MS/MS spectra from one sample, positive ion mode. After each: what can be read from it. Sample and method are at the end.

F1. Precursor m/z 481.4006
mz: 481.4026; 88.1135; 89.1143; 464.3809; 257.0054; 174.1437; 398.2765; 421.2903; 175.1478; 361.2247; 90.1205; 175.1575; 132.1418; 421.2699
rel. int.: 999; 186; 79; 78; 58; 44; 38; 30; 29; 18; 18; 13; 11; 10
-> Best ion formula, uncertain: C28H53N2O4+. This ion alone may not settle the call. Observed at 5.2 min.

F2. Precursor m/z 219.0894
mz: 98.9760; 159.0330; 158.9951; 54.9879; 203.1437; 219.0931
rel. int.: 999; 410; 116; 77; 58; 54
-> Reads as metal adduct ion. Observed at 5.2 min.

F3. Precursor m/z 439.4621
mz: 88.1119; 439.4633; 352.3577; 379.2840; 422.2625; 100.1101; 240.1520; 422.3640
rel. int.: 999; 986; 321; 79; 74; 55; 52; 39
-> Best ion formula, uncertain: C28H59N2O+. Observed at 5.2 min.

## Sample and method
Organism or sample type: Rattus norvegicus
Method: RP LC-QTOF
Treatment: untrained control
Material: plasma
Strain: high capacity runner (HCR)
Time: 14 week of age
Sex: Male
Dataset: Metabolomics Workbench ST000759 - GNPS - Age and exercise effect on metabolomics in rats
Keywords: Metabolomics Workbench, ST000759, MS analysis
